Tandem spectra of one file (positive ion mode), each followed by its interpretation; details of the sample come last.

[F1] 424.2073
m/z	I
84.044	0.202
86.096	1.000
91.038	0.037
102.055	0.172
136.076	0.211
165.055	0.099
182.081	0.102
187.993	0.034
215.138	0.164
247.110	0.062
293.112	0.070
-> [M+H]+ of C20H29N3O7; a weak lead is Ile-Glu-Tyr, CCC(C)C(N)C(=O)NC(CCC(=O)O)C(=O)NC(Cc1ccc(O)cc1)C(=O)O or something close to it. Class: Polypeptides. Estimated probability 0.53. RT 481 s. Energy setting: 50.
Assigned peaks: 293.112: C14H17N2O5+; 215.138: C10H19N2O3+; 182.081: C9H12NO3+; 165.055: C9H9O3+; 136.076: C8H10NO+; 102.055: C4H8NO2+; 86.096: C5H12N+; 84.044: C4H6NO+
Candidates for C20H29N3O7 [M+H]+, with the chance of each: Ile-Glu-Tyr, CCC(C)C(N)C(=O)NC(CCC(=O)O)C(=O)NC(Cc1ccc(O)cc1)C(=O)O (33%); Leu-Glu-Tyr, CC(C)CC(N)C(=O)NC(CCC(=O)O)C(=O)NC(Cc1ccc(O)cc1)C(=O)O (5%); other (62%)

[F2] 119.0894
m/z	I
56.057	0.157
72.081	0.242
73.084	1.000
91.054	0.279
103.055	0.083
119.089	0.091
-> Losses from the precursor: CH2O2 to 73.084. No formula scored well. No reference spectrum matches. RT 480 s. Energy setting: 50.

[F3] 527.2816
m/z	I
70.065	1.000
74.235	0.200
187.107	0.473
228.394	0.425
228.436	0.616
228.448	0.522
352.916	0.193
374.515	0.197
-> Tentative composition C23H39N6O8+. A better scan would help confirm this. Some main peaks are unassigned, so the spectrum may be mixed. RT 481 s. Energy setting: 50.

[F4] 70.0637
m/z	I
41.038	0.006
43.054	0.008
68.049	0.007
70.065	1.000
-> Tentative composition C4H8N+. Estimated probability 0.88. RT 482 s. Energy setting: 50.
Assigned peaks: 70.065: C4H8N+ precursor; 43.054: C3H7+; 41.038: C3H5+

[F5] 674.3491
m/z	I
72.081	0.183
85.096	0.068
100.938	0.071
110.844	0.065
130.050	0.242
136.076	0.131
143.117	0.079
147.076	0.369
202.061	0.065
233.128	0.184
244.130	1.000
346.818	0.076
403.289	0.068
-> [M+H]+ of C32H47N7O9; a weak lead is CC(N)C(=O)NC(C(=O)N1CCCC1C(=O)NC(Cc1ccc(O)cc1)C(=O)N1CCCC1C(=O)NC(CCC(N)=O)C(=O)O)C(C)C or something close to it. Estimated probability 0.52. RT 478 s. Energy setting: 50.
Assigned peaks: 233.128: C13H17N2O2+; 202.061: C10H8N3O2+; 147.076: C5H11N2O3+; 143.117: C7H15N2O+; 136.076: C8H10NO+; 130.050: C5H8NO3+; 72.081: C4H10N+
Candidates for C32H47N7O9 [M+H]+, with the chance of each: CC(N)C(=O)NC(C(=O)N1CCCC1C(=O)NC(Cc1ccc(O)cc1)C(=O)N1CCCC1C(=O)NC(CCC(N)=O)C(=O)O)C(C)C (30%); other (70%)

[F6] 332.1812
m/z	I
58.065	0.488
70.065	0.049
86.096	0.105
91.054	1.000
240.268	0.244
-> C14H26N3O6+; most likely C14H25N3O6 as [M+H]+. No structure assigned. A better scan would help confirm this. Estimated probability 0.93. The spectrum may be mixed. RT 481 s. Energy setting: 50.
Assigned peaks: 91.054: C7H7+; 86.096: C5H12N+; 70.065: C4H8N+; 58.065: C3H8N+
Candidates for C14H25N3O6 [M+H]+, with the chance of each: Ile-Ala-Glu, CCC(C)C(N)C(=O)NC(C)C(=O)NC(CCC(=O)O)C(=O)O (25%); Ala-Ile-Glu, CCC(C)C(NC(=O)C(C)N)C(=O)NC(CCC(=O)O)C(=O)O (11%); other (64%)

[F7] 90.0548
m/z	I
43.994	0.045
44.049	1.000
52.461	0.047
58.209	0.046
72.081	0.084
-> C3H8NO2+; most likely C3H7NO2 as [M+H]+. No structure assigned. Estimated probability 0.83. RT 482 s. Energy setting: 50.
Assigned peaks: 44.049: C2H6N+
Candidates for C3H7NO2 [M+H]+, with the chance of each: Alanine, CC(N)C(=O)O (34%); Sarcosine, CNCC(=O)O (3%); beta-Alanine, NCCC(=O)O (3%); other (60%)

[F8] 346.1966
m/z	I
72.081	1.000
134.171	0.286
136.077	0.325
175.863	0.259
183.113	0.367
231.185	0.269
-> C15H28N3O6+; most likely C15H27N3O6 as [M+H]+. No structure assigned. A better scan would help confirm this. Estimated probability 0.93. RT 481 s. Energy setting: 50.
Assigned peaks: 183.113: C9H15N2O2+; 72.081: C4H10N+

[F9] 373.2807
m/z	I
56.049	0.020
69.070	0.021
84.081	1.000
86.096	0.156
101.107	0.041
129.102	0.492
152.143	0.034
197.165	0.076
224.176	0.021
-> [M+H]+ of C18H36N4O4; a weak lead is Leu-Lys-Leu, CC(C)CC(N)C(=O)NC(CCCCN)C(=O)NC(CC(C)C)C(=O)O or something close to it. Estimated probability 0.53. RT 478 s. Energy setting: 50.
Assigned peaks: 197.165: C11H21N2O+; 129.102: C6H13N2O+; 101.107: C5H13N2+; 86.096: C5H12N+; 84.081: C5H10N+

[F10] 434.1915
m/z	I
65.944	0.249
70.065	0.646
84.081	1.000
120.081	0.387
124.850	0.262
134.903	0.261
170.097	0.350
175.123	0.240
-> Fragments with one fitting formula: 120.081 C8H10N+, 84.081 C5H10N+, 70.065 C4H8N+. Commonly read as 120.081 (phenylalanine immonium), 84.081 (lysine or pipecolate immonium), 70.065 (proline immonium), though other structures fit. Ranked ion formulas (unconfirmed): C21H28N3O7+, score 0.45. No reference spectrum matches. RT 480 s. Energy setting: 50.

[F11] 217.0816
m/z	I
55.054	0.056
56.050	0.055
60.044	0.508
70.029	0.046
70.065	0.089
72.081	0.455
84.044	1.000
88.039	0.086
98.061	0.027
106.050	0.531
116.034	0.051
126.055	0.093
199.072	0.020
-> [M+H]+ of C8H12N2O5; a weak lead is O=C1CCC(C(=O)NC(CO)C(=O)O)N1 or something close to it. Estimated probability 0.51. RT 482 s. Energy setting: 50.
Assigned peaks: 126.055: C6H8NO2+; 116.034: C4H6NO3+; 106.050: C3H8NO3+; 88.039: C3H6NO2+; 84.044: C4H6NO+; 72.081: C4H10N+; 70.065: C4H8N+; 70.029: C3H4NO+; 60.044: C2H6NO+; 56.050: C3H6N+; 55.054: C4H7+
Candidates, with the chance of each: O=C1CCC(C(=O)NC(CO)C(=O)O)N1 as [M+H]+ (35%); H-glu-ser-oh, NC(CCC(=O)O)C(=O)NC(CO)C(=O)O as [M+H-H2O]+ (9%); other (56%)

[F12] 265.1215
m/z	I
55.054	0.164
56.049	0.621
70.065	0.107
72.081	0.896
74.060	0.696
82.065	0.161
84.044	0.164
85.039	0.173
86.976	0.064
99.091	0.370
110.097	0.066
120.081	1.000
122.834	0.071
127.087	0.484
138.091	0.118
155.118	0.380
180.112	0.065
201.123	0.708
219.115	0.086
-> C10H21N2O4S+; most likely C10H20N2O4S as [M+H]+. No structure assigned. Class: Carboxylic acids and derivatives. Estimated probability 0.90. RT 479 s. Energy setting: 50.
Assigned peaks: 201.123: C9H17N2O3+; 155.118: C8H15N2O+; 138.091: C8H12NO+; 127.087: C6H11N2O+; 120.081: C8H10N+; 110.097: C7H12N+; 99.091: C5H11N2+; 85.039: C3H5N2O+; 84.044: C4H6NO+; 82.065: C5H8N+; 74.060: C3H8NO+; 72.081: C4H10N+; 70.065: C4H8N+; 56.049: C3H6N+; 55.054: C4H7+
Candidates for C10H20N2O4S [M+H]+, with the chance of each: CC(C)C(NC(=O)C(N)CCS(C)=O)C(=O)O (in silico) (15%); CC(C)C(N)C(=O)NC(CC[S+](C)[O-])C(=O)O (9%); other (76%)

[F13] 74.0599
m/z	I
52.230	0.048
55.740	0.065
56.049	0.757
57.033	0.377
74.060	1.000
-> Composition C3H8NO+; not identified further. May be an in-source fragment. Estimated probability 1.00. RT 481 s. Energy setting: 50.
Assigned peaks: 74.060: C3H8NO+ precursor; 57.033: C3H5O+; 56.049: C3H6N+

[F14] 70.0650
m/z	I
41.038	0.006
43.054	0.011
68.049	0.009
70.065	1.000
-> Composition C4H8N+; not identified further. May be an in-source fragment. Estimated probability 0.99. RT 481 s. Energy setting: 50.
Assigned peaks: 70.065: C4H8N+ precursor; 43.054: C3H7+; 41.038: C3H5+

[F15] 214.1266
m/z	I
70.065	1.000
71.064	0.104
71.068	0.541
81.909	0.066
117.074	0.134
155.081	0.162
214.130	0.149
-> [M+H]+ of C10H16N2O3; a weak lead is Pro-Pro, O=C(O)C1CCCN1C(=O)C1CCCN1 or something close to it. The selected precursor is its M+1 isotope peak. Estimated probability 0.62. RT 481 s. Energy setting: 50.

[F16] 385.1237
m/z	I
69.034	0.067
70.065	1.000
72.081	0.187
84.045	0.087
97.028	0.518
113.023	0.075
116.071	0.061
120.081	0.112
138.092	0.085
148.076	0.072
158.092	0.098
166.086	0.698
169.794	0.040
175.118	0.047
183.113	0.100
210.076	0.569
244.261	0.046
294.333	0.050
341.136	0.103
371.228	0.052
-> Ranked ion formulas (unconfirmed): C16H21N2O9+, score 0.82. If right, neutral C16H20N2O9, [M+H]+. Under C16H21N2O9+: main product ions: 210.076 C10H12NO4+, 183.113 C9H15N2O2+, 166.086 C9H12NO2+, 148.076 C9H10NO+, 138.092 C8H12NO+, 120.081 C8H10N+, 116.071 C5H10NO2+, 113.023 C5H5O3+, 97.028 C5H5O2+, 84.045 C4H6NO+, 72.081 C4H10N+, 70.065 C4H8N+, 69.034 C4H5O+. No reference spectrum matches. RT 482 s. Energy setting: 50.

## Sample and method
Organism or sample type: Escherichia coli
MS platform: Thermo Orbitrap Exploris 240
Time: 0 h
Material: culture supernatant
Dose: 4x MIC
Strain: clinical isolate
Project: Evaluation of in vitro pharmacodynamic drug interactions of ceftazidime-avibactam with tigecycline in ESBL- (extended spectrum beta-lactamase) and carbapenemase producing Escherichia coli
